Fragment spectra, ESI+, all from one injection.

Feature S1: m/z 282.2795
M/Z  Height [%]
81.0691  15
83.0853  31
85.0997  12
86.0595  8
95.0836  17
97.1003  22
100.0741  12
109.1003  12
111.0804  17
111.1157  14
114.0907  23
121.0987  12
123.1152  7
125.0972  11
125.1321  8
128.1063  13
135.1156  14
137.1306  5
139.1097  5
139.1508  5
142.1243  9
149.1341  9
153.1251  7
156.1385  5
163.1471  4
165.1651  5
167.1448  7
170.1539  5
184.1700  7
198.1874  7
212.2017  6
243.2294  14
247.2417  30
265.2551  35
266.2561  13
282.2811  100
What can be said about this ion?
Losses from the precursor: H2O + NH3 to 247.2417. Fragments with one fitting formula: 170.1539 C10H20NO+, 128.1063 C7H14NO+, 125.1321 C9H17+, 111.0804 C7H11O+, 86.0595 C4H8NO+, 83.0853 C6H11+. No confident formula. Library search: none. RT 6.8 min.

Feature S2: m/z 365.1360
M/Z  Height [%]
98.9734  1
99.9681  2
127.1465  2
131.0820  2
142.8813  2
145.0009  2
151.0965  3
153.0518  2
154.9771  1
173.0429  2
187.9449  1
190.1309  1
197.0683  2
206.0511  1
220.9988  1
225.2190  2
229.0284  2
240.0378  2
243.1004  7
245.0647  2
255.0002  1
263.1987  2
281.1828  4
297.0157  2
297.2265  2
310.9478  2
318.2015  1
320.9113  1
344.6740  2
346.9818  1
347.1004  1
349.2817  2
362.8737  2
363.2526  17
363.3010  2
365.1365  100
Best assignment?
Tentative composition C20H22NaO5+. RT 6.8 min.

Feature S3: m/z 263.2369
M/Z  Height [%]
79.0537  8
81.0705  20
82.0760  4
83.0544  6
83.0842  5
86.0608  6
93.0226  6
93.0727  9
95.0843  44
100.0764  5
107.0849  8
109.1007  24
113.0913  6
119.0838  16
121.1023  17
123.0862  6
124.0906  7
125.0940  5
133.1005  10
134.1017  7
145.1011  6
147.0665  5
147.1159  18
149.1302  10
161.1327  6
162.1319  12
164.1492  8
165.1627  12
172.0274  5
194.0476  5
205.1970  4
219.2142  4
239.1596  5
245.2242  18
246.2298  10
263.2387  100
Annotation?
Fragments with one fitting formula: 161.1327 C12H17+, 109.1007 C8H13+, 107.0849 C8H11+, 79.0537 C6H7+. No confident formula. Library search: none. RT 6.9 min.

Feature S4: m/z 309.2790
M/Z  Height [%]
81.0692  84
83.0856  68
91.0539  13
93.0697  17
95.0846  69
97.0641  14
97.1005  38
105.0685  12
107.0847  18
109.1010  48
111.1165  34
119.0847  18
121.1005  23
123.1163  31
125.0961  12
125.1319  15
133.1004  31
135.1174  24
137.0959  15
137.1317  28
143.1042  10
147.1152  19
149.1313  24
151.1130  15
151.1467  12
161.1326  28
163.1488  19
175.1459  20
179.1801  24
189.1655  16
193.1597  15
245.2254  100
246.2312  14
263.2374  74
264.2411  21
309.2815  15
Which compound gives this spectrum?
A weak lead: FA 18:2 ethyl ester, C20H36O2, [M+H]+. RT 6.9 min.
Fragment ions: 309.2815: C20H37O2+ precursor; 263.2374: C18H31O+; 245.2254: C18H29+; 179.1801: C13H23+; 163.1488: C12H19+; 161.1326: C12H17+; 149.1313: C11H17+; 137.1317: C10H17+; 137.0959: C9H13O+; 135.1174: C10H15+; 133.1004: C10H13+; 125.1319: C9H17+; 125.0961: C8H13O+; 123.1163: C9H15+; 121.1005: C9H13+; 119.0847: C9H11+; 111.1165: C8H15+; 109.1010: C8H13+; 107.0847: C8H11+; 97.1005: C7H13+; 97.0641: C6H9O+; 95.0846: C7H11+; 93.0697: C7H9+; 91.0539: C7H7+; 83.0856: C6H11+; 81.0692: C6H9+

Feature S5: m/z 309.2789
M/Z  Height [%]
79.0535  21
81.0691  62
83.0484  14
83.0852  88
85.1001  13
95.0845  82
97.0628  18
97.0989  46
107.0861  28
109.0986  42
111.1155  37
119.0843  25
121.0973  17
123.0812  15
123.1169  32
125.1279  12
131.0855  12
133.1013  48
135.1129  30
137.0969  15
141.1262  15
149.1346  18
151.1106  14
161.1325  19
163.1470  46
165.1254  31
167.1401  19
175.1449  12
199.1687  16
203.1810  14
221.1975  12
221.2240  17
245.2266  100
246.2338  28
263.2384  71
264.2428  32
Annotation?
A weak lead: FA 18:2 ethyl ester, C20H36O2, [M+H]+. A better scan would help confirm this. RT 6.8 min.
Fragment ions: 246.2338: C18H30+•; 245.2266: C18H29+; 199.1687: C12H23O2+; 163.1470: C12H19+; 161.1325: C12H17+; 151.1106: C10H15O+; 141.1262: C9H17O+; 133.1013: C10H13+; 131.0855: C10H11+; 123.1169: C9H15+; 123.0812: C8H11O+; 107.0861: C8H11+; 95.0845: C7H11+; 85.1001: C6H13+; 83.0852: C6H11+; 83.0484: C5H7O+; 81.0691: C6H9+; 79.0535: C6H7+

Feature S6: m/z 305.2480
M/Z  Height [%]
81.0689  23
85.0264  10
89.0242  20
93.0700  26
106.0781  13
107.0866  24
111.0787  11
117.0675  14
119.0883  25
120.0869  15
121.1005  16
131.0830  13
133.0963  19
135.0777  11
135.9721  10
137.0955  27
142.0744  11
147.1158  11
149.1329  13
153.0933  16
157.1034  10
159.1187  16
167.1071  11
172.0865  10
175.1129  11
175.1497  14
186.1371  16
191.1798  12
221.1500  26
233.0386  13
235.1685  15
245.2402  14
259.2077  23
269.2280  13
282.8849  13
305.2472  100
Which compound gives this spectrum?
Ion formula C20H33O2+; adduct and structure open. RT 6.8 min.

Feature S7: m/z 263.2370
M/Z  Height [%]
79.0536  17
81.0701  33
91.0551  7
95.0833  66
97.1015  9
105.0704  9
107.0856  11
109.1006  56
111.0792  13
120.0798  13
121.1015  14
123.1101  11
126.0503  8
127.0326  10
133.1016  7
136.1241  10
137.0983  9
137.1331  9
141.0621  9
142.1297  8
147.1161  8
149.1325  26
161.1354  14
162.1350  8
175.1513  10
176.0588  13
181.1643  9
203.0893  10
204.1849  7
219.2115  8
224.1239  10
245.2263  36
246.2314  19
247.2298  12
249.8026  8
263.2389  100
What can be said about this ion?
Losses from the precursor: H2O to 245.2263. Fragments with one fitting formula: 149.1325 C11H17+, 147.1161 C11H15+, 109.1006 C8H13+, 107.0856 C8H11+, 97.1015 C7H13+, 81.0701 C6H9+, 79.0536 C6H7+. No confident formula. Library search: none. RT 6.9 min.

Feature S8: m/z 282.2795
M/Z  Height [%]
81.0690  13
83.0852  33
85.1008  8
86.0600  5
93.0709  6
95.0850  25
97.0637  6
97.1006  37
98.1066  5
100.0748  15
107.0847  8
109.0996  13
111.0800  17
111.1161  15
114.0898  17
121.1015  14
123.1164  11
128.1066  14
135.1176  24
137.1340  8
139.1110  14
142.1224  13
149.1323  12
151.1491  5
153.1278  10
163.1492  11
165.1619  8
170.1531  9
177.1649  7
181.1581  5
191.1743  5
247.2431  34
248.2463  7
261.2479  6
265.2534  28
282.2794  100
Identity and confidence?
C18H36NO+; most likely C18H35NO as [M+H]+. No structure assigned. RT 6.8 min.
Fragment ions: 282.2794: C18H36NO+ precursor; 181.1581: C12H21O+; 170.1531: C10H20NO+; 153.1278: C10H17O+; 149.1323: C11H17+; 142.1224: C8H16NO+; 139.1110: C9H15O+; 128.1066: C7H14NO+; 123.1164: C9H15+; 121.1015: C9H13+; 111.1161: C8H15+; 111.0800: C7H11O+; 107.0847: C8H11+; 100.0748: C5H10NO+; 97.1006: C7H13+; 97.0637: C6H9O+; 95.0850: C7H11+; 86.0600: C4H8NO+; 85.1008: C6H13+; 83.0852: C6H11+; 81.0690: C6H9+

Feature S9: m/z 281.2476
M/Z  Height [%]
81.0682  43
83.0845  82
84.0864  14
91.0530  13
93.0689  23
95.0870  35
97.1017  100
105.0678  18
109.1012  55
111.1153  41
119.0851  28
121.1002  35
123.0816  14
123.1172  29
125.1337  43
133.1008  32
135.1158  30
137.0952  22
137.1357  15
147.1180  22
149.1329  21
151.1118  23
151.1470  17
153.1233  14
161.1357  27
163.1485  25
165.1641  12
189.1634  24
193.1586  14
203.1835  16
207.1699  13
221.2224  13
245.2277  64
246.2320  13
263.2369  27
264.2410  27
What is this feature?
Ion formula C18H33O2+; adduct and structure open. A better scan would help confirm this. RT 6.9 min.
Fragment ions: 263.2369: C18H31O+; 193.1586: C13H21O+; 165.1641: C12H21+; 163.1485: C12H19+; 151.1470: C11H19+; 151.1118: C10H15O+; 149.1329: C11H17+; 137.0952: C9H13O+; 135.1158: C10H15+; 133.1008: C10H13+; 123.1172: C9H15+; 121.1002: C9H13+; 119.0851: C9H11+; 109.1012: C8H13+; 97.1017: C7H13+; 93.0689: C7H9+; 83.0845: C6H11+

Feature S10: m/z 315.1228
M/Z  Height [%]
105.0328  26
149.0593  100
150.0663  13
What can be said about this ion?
Tentatively Diethylene glycol dibenzoate, O=C(OCCOCCOC(=O)c1ccccc1)c1ccccc1 (C18H18O5, [M+H]+). A better scan would help confirm this. RT 6.8 min.
Structure candidates for C18H18O5 [M+H]+, most likely first: 52% Diethylene glycol dibenzoate, O=C(OCCOCCOC(=O)c1ccccc1)c1ccccc1; 3% 2-[2-(2-benzoyloxyethoxy)ethyl]benzoic acid, O=C(OCCOCCc1ccccc1C(=O)O)c1ccccc1; 45% none of these
Fragment ions: 150.0663: C9H10O2+•; 149.0593: C9H9O2+; 105.0328: C7H5O+

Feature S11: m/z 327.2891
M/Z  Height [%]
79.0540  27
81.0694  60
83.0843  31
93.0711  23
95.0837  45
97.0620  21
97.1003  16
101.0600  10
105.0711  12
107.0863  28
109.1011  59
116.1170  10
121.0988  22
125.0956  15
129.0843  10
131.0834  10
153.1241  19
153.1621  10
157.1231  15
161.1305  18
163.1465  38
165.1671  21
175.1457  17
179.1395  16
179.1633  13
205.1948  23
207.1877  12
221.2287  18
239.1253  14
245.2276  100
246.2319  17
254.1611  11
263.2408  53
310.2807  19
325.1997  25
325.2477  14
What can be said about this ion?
Ion formula C20H39O3+; adduct and structure open. RT 6.8 min.

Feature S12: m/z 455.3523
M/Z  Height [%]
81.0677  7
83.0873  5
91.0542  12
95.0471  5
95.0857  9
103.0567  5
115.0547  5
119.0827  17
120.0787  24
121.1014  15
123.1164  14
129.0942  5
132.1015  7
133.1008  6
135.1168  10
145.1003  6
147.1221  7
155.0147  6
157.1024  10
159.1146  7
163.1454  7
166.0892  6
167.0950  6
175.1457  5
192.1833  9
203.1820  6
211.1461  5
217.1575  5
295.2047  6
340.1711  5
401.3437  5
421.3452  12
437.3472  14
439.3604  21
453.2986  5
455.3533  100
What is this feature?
Ion formula C30H47O3+; adduct and structure open. RT 6.8 min.

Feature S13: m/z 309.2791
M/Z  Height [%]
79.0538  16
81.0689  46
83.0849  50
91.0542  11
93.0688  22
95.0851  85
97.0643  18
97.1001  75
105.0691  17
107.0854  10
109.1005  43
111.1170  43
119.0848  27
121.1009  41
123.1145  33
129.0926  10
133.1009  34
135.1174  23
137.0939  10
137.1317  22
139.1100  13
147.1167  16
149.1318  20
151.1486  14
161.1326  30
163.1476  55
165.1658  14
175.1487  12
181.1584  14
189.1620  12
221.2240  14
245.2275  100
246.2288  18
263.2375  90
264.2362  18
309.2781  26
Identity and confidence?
Ion formula C20H37O2+; adduct and structure open. Likely class: Fatty Acyls. RT 6.8 min.
Fragment ions: 309.2781: C20H37O2+ precursor; 181.1584: C12H21O+; 163.1476: C12H19+; 161.1326: C12H17+; 151.1486: C11H19+; 149.1318: C11H17+; 147.1167: C11H15+; 137.1317: C10H17+; 135.1174: C10H15+; 133.1009: C10H13+; 121.1009: C9H13+; 119.0848: C9H11+; 111.1170: C8H15+; 109.1005: C8H13+; 107.0854: C8H11+; 105.0691: C8H9+; 97.1001: C7H13+; 97.0643: C6H9O+; 95.0851: C7H11+; 93.0688: C7H9+; 91.0542: C7H7+; 83.0849: C6H11+; 81.0689: C6H9+; 79.0538: C6H7+

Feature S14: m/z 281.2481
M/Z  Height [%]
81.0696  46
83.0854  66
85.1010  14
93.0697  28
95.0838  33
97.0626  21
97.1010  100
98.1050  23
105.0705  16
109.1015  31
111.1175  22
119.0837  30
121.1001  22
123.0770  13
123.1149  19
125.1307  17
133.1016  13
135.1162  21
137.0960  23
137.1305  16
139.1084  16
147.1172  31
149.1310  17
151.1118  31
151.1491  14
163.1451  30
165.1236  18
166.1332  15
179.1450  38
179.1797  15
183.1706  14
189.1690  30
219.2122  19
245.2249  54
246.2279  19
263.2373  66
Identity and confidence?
C18H33O2+; most likely C18H32O2 as [M+H]+. No structure assigned. Likely class: Fatty Acyls. RT 6.8 min.
Fragment ions: 263.2373: C18H31O+; 179.1797: C13H23+; 151.1118: C10H15O+; 147.1172: C11H15+; 137.0960: C9H13O+; 135.1162: C10H15+; 133.1016: C10H13+; 121.1001: C9H13+; 111.1175: C8H15+; 109.1015: C8H13+; 105.0705: C8H9+; 97.1010: C7H13+; 93.0697: C7H9+; 85.1010: C6H13+; 83.0854: C6H11+; 81.0696: C6H9+

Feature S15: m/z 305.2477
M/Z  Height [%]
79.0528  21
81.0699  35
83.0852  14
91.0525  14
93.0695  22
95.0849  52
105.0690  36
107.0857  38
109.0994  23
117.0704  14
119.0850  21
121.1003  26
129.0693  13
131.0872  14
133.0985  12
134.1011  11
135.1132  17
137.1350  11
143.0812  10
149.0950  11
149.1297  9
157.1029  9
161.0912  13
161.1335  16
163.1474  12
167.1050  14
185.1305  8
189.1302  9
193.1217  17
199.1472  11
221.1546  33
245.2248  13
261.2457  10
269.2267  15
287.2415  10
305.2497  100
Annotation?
Losses from the precursor: 2 H2O to 269.2267. Fragments with one fitting formula: 119.0850 C9H11+, 107.0857 C8H11+, 95.0849 C7H11+, 93.0695 C7H9+, 83.0852 C6H11+, 81.0699 C6H9+. No confident formula. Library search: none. RT 6.8 min.

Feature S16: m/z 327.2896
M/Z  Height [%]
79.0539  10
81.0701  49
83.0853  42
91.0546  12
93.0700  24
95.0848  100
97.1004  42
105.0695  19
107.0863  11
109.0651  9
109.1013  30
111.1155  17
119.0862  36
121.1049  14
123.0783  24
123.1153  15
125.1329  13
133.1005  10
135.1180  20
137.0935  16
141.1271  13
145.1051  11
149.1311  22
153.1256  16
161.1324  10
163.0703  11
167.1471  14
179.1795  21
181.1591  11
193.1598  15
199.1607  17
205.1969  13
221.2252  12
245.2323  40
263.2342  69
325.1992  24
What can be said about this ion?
A weak lead: FA 18:1;O ethyl ester, C20H38O3, [M+H]+. A better scan would help confirm this. RT 6.9 min.
Fragment ions: 221.2252: C16H29+; 181.1591: C12H21O+; 179.1795: C13H23+; 161.1324: C12H17+; 141.1271: C9H17O+; 133.1005: C10H13+; 125.1329: C9H17+; 119.0862: C9H11+; 109.1013: C8H13+; 109.0651: C7H9O+; 107.0863: C8H11+; 105.0695: C8H9+; 97.1004: C7H13+; 95.0848: C7H11+; 93.0700: C7H9+; 91.0546: C7H7+; 83.0853: C6H11+; 81.0701: C6H9+; 79.0539: C6H7+

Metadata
Species: Homo sapiens
MS platform: maXis
This injection: treatment: antibiotic use within <1 week; material: stool; clinical group: vaginal birth; extract: 90% EtOH
Project: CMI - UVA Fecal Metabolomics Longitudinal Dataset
Tags: CMI, GNPS, Fecal, Metabolomics
